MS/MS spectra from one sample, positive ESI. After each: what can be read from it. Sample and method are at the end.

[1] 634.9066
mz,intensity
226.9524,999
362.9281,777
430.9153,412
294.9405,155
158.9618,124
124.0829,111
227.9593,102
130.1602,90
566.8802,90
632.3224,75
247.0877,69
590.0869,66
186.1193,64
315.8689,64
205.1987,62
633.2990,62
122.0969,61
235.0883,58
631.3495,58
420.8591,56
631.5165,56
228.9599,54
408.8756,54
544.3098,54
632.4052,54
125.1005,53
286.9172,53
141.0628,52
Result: Reads as inorganic or metal-containing ion. A better scan would help confirm this. Estimated probability 0.73. RT 13.1 min.

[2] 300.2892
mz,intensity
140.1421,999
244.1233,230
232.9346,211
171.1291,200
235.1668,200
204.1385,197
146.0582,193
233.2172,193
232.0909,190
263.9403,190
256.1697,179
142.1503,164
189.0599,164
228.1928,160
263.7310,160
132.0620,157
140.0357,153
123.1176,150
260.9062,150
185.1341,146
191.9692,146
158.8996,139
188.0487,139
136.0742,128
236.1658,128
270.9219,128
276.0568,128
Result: Tentative composition C18H38NO2+. Some main peaks are unassigned, so the spectrum may be mixed. RT 4.5 min.

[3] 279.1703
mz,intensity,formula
149.0218,999,C8H5O3+
160.9870,270,
121.0296,165,C7H5O2+
104.9386,114,
151.0276,107,
222.9821,103,
102.9936,99,
181.9683,94,
187.1027,94,
204.9868,86,
164.0157,84,
136.0741,75,C8H10NO+
225.1242,75,C11H17N2O3+
93.0327,71,C6H5O+
208.9699,71,
244.0889,71,
147.9791,64,
169.0887,64,
179.0002,64,
241.0016,64,
150.0199,60,C7H4NO3+
183.0088,56,
163.9953,54,
170.0866,54,
167.1738,47,
149.9614,28,
171.9581,28,
225.0018,26,
Result: Tentative composition C15H23N2O3+. Estimated probability 0.51. RT 9.3 min.

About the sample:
Listed for the study as a whole: Acropora, Porites
Acquired on: maXis
Preparation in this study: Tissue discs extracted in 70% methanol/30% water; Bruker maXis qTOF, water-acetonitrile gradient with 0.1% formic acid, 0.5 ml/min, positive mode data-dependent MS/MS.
Transect sample: E
Setting: Vostok island
Method: maXis qTOF positive mode
Material: coral or algae tissue disc
Extract: 70% methanol
Data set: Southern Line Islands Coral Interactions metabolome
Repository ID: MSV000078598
